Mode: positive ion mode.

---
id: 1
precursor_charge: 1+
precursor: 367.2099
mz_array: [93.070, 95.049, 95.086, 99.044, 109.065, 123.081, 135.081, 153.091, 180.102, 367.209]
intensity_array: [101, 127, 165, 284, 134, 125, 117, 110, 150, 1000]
Fragments with one fitting formula: 153.091 C9H13O2+, 135.081 C9H11O+, 123.081 C8H11O+, 109.065 C7H9O+, 99.044 C5H7O2+, 95.086 C7H11+, 95.049 C6H7O+, 93.070 C7H9+. No formula scored well. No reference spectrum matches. Eluted at 3.0 min.

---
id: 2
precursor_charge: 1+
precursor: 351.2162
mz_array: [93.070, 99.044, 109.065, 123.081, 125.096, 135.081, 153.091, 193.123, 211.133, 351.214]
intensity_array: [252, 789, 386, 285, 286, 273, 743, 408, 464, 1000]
Ranked ion formulas (unconfirmed): C20H31O5+ (score 0.88, explains 88%). If C20H31O5+: peaks explained: 211.133 C12H19O3+, 193.123 C12H17O2+, 153.091 C9H13O2+, 135.081 C9H11O+, 125.096 C8H13O+, 123.081 C8H11O+, 109.065 C7H9O+, 99.044 C5H7O2+, 93.070 C7H9+. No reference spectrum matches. Eluted at 3.4 min.

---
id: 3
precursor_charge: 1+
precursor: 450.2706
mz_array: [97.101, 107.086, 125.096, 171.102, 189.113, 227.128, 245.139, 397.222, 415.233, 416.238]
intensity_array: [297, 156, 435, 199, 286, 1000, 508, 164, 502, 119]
Tentative composition C21H40NO9+. Eluted at 4.2 min.
Fragment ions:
415.233 = C21H35O8+ (H2O + NH3 lost)
397.222 = C21H33O7+ (2 H2O + NH3 lost)
245.139 = C12H21O5+
227.128 = C12H19O4+
189.113 = C9H17O4+
171.102 = C9H15O3+
125.096 = C8H13O+
107.086 = C8H11+
97.101 = C7H13+

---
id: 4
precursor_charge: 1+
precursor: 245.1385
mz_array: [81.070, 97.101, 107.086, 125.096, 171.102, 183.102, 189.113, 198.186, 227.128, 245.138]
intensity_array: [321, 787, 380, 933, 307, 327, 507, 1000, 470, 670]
Precursor loses H2O to 227.128. Fragments with one fitting formula: 171.102 C9H15O3+, 125.096 C8H13O+, 107.086 C8H11+, 97.101 C7H13+, 81.070 C6H9+. No formula scored well. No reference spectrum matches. Eluted at 3.0 min.

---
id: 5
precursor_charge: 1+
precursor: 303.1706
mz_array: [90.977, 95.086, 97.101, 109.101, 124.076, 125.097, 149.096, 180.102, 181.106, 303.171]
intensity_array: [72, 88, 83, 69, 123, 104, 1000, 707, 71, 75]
Tentative composition C17H23N2O3+. Confidence 0.78. Eluted at 4.2 min.
Fragment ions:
303.171 = precursor
180.102 = C10H14NO2+
149.096 = C10H13O+
125.097 = C8H13O+
124.076 = C7H10NO+
109.101 = C8H13+
97.101 = C7H13+
95.086 = C7H11+

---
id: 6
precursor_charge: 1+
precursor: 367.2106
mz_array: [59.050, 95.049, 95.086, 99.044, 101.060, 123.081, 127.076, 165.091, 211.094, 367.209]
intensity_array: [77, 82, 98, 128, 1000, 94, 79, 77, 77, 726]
Ranked ion formulas (unconfirmed): C20H31O6+ (score 0.60, explains 91%). If C20H31O6+: fragments: 165.091 C10H13O2+, 127.076 C7H11O2+, 123.081 C8H11O+, 101.060 C5H9O2+, 99.044 C5H7O2+, 95.086 C7H11+, 95.049 C6H7O+, 59.050 C3H7O+. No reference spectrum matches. Eluted at 3.7 min.

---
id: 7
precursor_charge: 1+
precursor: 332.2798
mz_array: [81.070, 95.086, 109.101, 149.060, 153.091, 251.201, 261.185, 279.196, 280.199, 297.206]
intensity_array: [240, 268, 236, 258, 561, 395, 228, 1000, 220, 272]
Composition C18H38NO4+; not identified further. This scan alone may not settle the call. Confidence 0.97. Eluted at 4.3 min.
Fragment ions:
251.201 = C16H27O2+ (C2H11NO2 lost)
153.091 = C9H13O2+
109.101 = C8H13+
95.086 = C7H11+
81.070 = C6H9+

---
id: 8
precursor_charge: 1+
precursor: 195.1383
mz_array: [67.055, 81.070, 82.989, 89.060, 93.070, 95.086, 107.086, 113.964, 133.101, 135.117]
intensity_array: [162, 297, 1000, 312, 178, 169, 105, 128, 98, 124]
Composition C12H19O2+; not identified further. Confidence 0.99. Eluted at 4.2 min.
Fragment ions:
135.117 = C10H15+ (C2H4O2 lost)
133.101 = C10H13+ (C2H6O2 lost)
107.086 = C8H11+ (C4H8O2 lost)
95.086 = C7H11+
93.070 = C7H9+
81.070 = C6H9+
67.055 = C5H7+

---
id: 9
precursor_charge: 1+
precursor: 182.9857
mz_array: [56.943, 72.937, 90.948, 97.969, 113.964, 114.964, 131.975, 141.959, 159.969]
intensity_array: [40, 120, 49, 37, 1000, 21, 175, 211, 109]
Reads as inorganic or metal-containing ion. Confidence 0.80. Eluted at 4.3 min.

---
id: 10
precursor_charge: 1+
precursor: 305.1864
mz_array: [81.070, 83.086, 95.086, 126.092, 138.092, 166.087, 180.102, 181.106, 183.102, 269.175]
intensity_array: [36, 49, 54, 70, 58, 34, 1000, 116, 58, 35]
Tentative composition C17H25N2O3+. This scan alone may not settle the call. Confidence 0.86. Eluted at 3.4 min.
Fragment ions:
183.102 = C10H15O3+
180.102 = C10H14NO2+
138.092 = C8H12NO+
126.092 = C7H12NO+
95.086 = C7H11+
83.086 = C6H11+

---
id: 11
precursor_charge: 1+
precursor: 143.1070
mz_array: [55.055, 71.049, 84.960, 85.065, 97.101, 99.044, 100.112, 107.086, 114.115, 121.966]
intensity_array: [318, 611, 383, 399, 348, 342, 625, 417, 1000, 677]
Tentative composition C8H15O2+. Eluted at 3.1 min.

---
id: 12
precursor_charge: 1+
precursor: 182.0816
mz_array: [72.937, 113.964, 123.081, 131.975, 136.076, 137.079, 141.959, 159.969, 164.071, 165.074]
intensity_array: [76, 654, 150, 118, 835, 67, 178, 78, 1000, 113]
C9H12NO3+; most likely C9H11NO3 as [M+H]+. No structure assigned. Confidence 0.90. Eluted at 3.1 min.
Fragment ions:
164.071 = C9H10NO2+ (H2O lost)
136.076 = C8H10NO+ (CH2O2 lost)
123.081 = C8H11O+ (CHNO2 lost)

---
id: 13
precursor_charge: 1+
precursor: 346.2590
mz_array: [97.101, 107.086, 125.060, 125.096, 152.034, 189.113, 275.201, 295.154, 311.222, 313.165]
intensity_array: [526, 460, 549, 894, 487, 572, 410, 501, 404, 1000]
Tentative composition C18H36NO5+. Confidence 0.78. Eluted at 3.4 min.
Fragment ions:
311.222 = C18H31O4+ (H2O + NH3 lost)
275.201 = C18H27O2+ (H9NO3 lost)
189.113 = C9H17O4+
125.096 = C8H13O+
125.060 = C7H9O2+
107.086 = C8H11+
97.101 = C7H13+

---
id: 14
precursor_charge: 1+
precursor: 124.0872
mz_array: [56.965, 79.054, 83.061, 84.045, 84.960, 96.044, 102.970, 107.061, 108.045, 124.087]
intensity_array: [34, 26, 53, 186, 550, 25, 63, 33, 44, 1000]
Tentative composition C6H10N3+. This spectrum alone may not be enough to confirm it. Eluted at 4.3 min.

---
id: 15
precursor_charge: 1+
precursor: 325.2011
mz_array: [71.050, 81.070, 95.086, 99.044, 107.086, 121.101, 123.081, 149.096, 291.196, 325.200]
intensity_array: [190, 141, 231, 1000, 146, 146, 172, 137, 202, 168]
Composition C18H29O5+; not identified further. This scan alone may not settle the call. Confidence 0.97. Eluted at 4.3 min.
Fragment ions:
325.200 = precursor
149.096 = C10H13O+
123.081 = C8H11O+
121.101 = C9H13+
107.086 = C8H11+
99.044 = C5H7O2+
95.086 = C7H11+
81.070 = C6H9+
71.050 = C4H7O+

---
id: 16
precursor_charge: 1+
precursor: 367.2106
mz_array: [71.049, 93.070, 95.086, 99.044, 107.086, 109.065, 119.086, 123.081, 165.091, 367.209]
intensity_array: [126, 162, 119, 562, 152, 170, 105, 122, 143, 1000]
Ranked ion formulas (unconfirmed): C20H31O6+ (score 0.84, explains 96%). If C20H31O6+: fragments: 165.091 C10H13O2+, 123.081 C8H11O+, 119.086 C9H11+, 109.065 C7H9O+, 107.086 C8H11+, 99.044 C5H7O2+, 95.086 C7H11+, 93.070 C7H9+, 71.049 C4H7O+. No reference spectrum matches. Eluted at 3.6 min.

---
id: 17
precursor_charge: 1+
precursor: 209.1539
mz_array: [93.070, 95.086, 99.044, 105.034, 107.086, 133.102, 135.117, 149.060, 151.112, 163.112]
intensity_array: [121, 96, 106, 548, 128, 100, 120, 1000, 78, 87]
C13H21O2+; most likely C13H20O2 as [M+H]+. No structure assigned. Confidence 0.85. Eluted at 3.6 min.
Ranked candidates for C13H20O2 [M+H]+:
CC(=O)C=CC12OC1(C)CCCC2(C)C, p=0.13
CC1=CC(=O)CC(C)(C)C1C=CC(C)O, p=0.06
other, p=0.81
Fragment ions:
163.112 = C11H15O+ (C2H6O lost)
151.112 = C10H15O+ (C3H6O lost)
135.117 = C10H15+ (C3H6O2 lost)
133.102 = C10H13+ (C3H8O2 lost)
107.086 = C8H11+
105.034 = C7H5O+
99.044 = C5H7O2+
95.086 = C7H11+
93.070 = C7H9+

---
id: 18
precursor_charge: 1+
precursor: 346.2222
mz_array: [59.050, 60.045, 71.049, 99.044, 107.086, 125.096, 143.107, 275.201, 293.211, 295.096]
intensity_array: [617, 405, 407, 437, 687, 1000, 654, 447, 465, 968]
Composition C17H32NO6+; not identified further. This scan alone may not settle the call. Confidence 0.96. Eluted at 3.3 min.
Fragment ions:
143.107 = C8H15O2+
125.096 = C8H13O+
107.086 = C8H11+
99.044 = C5H7O2+
71.049 = C4H7O+
59.050 = C3H7O+

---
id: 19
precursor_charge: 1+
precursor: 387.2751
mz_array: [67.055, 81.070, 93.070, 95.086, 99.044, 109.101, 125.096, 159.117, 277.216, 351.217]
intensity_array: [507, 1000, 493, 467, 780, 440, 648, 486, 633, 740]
Tentative composition C21H39O6+. This scan alone may not settle the call. Confidence 0.75. Eluted at 3.8 min.
Fragment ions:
277.216 = C18H29O2+
159.117 = C12H15+
125.096 = C8H13O+
109.101 = C8H13+
99.044 = C5H7O2+
95.086 = C7H11+
93.070 = C7H9+
81.070 = C6H9+
67.055 = C5H7+

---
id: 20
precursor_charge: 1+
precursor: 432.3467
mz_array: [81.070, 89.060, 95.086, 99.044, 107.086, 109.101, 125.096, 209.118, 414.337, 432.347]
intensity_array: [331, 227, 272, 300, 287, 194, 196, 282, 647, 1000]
Tentative composition C27H46NO3+. This scan alone may not settle the call. Confidence 0.79. Eluted at 3.9 min.
Ranked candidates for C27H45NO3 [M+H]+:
CC1CNC2C(C)C3C(CC4C5CCC6CC(O)CCC6(C)C5CCC43C)OC2(O)C1, p=0.06
CC1CNC2(CC1O)OC1CC3C4CCC5CC(O)CCC5(C)C4CCC3(C)C1C2C, p=0.04
other, p=0.90
Fragment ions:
432.347 = precursor
414.337 = C27H44NO2+ (H2O lost)
209.118 = C12H17O3+
125.096 = C8H13O+
109.101 = C8H13+
107.086 = C8H11+
99.044 = C5H7O2+
95.086 = C7H11+
81.070 = C6H9+

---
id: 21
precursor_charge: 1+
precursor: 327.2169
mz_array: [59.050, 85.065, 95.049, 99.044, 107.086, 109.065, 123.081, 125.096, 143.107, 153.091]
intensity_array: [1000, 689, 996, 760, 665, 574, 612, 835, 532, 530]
C18H31O5+; most likely C18H30O5 as [M+H]+. No structure assigned. Confidence 0.82. Eluted at 3.0 min.
Fragment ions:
153.091 = C9H13O2+
143.107 = C8H15O2+
125.096 = C8H13O+
123.081 = C8H11O+
109.065 = C7H9O+
107.086 = C8H11+
99.044 = C5H7O2+
95.049 = C6H7O+
85.065 = C5H9O+
59.050 = C3H7O+

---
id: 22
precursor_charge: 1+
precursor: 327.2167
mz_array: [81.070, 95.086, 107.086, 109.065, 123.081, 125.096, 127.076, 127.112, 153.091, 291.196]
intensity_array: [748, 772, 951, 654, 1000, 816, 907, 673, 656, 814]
C18H31O5+; most likely C18H30O5 as [M+H]+. No structure assigned. Confidence 0.77. Eluted at 3.5 min.
Fragment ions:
291.196 = C18H27O3+ (2 H2O lost)
153.091 = C9H13O2+
127.112 = C8H15O+
127.076 = C7H11O2+
125.096 = C8H13O+
123.081 = C8H11O+
109.065 = C7H9O+
107.086 = C8H11+
95.086 = C7H11+
81.070 = C6H9+

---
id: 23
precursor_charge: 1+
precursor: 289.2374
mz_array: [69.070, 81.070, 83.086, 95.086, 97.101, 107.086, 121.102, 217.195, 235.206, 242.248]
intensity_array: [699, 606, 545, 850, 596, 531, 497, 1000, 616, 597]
C16H33O4+; most likely C16H32O4 as [M+H]+. No structure assigned. Likely class: Fatty Acyls. Confidence 0.96. Eluted at 4.4 min.
Ranked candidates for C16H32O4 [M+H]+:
10,16-dihydroxyhexadecanoic acid, O=C(O)CCCCCCCCC(O)CCCCCCO, p=0.13
9,16-dihydroxy-palmitic acid, O=C(O)CCCCCCCC(O)CCCCCCCO, p=0.05
11,16-dihydroxyhexadecanoic acid, O=C(O)CCCCCCCCCC(O)CCCCCO, p=0.03
other, p=0.79
Fragment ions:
235.206 = C16H27O+ (3 H2O lost)
217.195 = C16H25+ (H8O4 lost)
121.102 = C9H13+
107.086 = C8H11+
97.101 = C7H13+
95.086 = C7H11+
83.086 = C6H11+
81.070 = C6H9+
69.070 = C5H9+

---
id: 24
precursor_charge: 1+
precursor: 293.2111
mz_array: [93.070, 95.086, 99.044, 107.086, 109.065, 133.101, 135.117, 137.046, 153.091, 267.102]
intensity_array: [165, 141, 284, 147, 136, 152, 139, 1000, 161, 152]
Composition C18H29O3+; not identified further. This scan alone may not settle the call. Confidence 0.98. Eluted at 3.2 min.
Fragment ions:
153.091 = C9H13O2+
135.117 = C10H15+
133.101 = C10H13+
109.065 = C7H9O+
107.086 = C8H11+
99.044 = C5H7O2+
95.086 = C7H11+
93.070 = C7H9+

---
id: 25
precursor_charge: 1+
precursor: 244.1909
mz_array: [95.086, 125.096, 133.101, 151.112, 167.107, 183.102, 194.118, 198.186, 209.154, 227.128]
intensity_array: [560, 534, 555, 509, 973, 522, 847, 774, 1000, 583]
Tentative composition C13H26NO3+. Confidence 0.83. Eluted at 3.1 min.
Fragment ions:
209.154 = C13H21O2+ (H2O + NH3 lost)
198.186 = C12H24NO+ (CH2O2 lost)
167.107 = C10H15O2+ (C3H11NO lost)
151.112 = C10H15O+ (C3H11NO2 lost)
133.101 = C10H13+
125.096 = C8H13O+
95.086 = C7H11+

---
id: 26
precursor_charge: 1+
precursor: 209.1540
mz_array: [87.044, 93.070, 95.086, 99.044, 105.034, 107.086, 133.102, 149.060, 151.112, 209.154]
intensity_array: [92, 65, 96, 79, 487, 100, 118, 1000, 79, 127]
C13H21O2+; most likely C13H20O2 as [M+H]+. No structure assigned. Much of the strong signal is not assigned to this ion. Eluted at 4.4 min.

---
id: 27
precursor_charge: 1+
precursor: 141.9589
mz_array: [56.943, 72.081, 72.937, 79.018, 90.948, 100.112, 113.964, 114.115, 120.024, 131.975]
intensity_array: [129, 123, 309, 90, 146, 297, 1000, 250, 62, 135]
Reads as iron adduct ion (FeC3H4NO2+). Confidence 0.97. Eluted at 4.4 min.

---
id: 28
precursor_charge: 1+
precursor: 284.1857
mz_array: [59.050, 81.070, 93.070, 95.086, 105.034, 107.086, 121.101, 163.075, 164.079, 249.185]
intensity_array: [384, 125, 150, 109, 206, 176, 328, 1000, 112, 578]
C15H26NO4+; most likely C15H22O4 as [M+NH4]+. No structure assigned. Much of the strong signal is not assigned to this ion. Eluted at 3.9 min.

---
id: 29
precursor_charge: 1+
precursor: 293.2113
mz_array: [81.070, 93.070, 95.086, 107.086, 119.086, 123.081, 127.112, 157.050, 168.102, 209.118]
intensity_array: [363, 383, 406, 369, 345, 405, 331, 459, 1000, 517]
C18H29O3+; most likely C18H28O3 as [M+H]+. No structure assigned. Confidence 0.75. Eluted at 3.6 min.
Fragment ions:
209.118 = C12H17O3+ (C6H12 lost)
127.112 = C8H15O+
123.081 = C8H11O+
119.086 = C9H11+
107.086 = C8H11+
95.086 = C7H11+
93.070 = C7H9+
81.070 = C6H9+

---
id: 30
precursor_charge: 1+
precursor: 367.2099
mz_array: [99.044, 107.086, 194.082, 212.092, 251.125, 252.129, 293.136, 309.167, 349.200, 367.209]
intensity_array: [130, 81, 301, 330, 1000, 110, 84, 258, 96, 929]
Tentative composition C18H32NaO6+. This scan alone may not settle the call. Confidence 0.72. Eluted at 3.2 min.
Fragment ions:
367.209 = precursor
309.167 = C15H26NaO5+ (C3H6O lost)
293.136 = C14H22NaO5+ (C4H10O lost)
251.125 = C12H20NaO4+
107.086 = C8H11+
99.044 = C5H7O2+

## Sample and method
Organism: Homo sapiens
Mass spectrometer: Q Exactive
Study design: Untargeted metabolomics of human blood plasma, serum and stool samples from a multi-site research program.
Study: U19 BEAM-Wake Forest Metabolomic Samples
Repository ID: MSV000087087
